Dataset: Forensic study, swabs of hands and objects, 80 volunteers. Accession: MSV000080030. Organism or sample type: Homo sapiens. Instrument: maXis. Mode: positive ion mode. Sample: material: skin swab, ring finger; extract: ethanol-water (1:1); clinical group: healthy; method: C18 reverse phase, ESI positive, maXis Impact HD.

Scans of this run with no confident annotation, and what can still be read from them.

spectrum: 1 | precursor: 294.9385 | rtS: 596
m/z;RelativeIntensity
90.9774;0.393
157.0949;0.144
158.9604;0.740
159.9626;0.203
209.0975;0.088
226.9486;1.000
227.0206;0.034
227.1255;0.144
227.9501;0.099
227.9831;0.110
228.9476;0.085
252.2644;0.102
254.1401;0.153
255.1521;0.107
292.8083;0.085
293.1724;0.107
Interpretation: Likely inorganic or metal-containing ion. Confidence 0.80.

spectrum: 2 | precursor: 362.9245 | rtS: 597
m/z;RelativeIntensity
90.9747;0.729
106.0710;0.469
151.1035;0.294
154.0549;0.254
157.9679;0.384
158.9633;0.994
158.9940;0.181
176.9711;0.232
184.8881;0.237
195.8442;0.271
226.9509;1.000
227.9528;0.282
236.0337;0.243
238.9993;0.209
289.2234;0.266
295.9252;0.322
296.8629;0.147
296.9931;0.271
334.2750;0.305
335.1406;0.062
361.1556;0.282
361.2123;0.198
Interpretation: Likely inorganic or metal-containing ion. A better scan would help confirm this. Confidence 0.78.

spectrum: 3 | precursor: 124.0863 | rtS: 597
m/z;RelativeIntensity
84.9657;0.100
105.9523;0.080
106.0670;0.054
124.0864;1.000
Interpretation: Best ion formula, uncertain: C6H10N3+.

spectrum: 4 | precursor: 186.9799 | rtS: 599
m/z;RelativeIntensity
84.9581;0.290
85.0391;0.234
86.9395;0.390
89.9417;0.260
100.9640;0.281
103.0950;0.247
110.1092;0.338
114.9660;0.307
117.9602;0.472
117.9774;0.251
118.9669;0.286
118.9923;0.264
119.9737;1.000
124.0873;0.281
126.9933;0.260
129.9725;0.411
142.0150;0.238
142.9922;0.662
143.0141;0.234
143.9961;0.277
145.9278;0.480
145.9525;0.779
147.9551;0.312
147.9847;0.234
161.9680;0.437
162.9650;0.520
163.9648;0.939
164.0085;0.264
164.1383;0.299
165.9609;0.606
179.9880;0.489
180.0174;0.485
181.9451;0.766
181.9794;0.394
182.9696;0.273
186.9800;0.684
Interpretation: No confident match or formula.

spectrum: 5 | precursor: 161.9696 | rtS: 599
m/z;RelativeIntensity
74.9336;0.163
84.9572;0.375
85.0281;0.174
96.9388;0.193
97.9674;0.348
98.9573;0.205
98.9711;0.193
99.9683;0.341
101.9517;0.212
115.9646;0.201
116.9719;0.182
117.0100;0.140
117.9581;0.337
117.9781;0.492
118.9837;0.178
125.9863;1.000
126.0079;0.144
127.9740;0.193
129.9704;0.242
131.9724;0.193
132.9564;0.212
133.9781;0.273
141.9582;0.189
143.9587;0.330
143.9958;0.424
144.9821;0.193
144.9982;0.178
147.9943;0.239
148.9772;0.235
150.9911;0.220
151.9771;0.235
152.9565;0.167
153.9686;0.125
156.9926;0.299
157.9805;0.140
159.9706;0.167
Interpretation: Losses from the precursor: H2O to 143.9587, CH2O2 to 115.9646.

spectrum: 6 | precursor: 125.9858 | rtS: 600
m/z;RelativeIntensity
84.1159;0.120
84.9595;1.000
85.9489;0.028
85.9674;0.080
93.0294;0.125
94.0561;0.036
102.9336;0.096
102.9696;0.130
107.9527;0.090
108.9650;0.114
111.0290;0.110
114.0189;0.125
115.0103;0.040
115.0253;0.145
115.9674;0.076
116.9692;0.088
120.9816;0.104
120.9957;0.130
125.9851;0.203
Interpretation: Likely inorganic or metal-containing ion. Confidence 0.80.
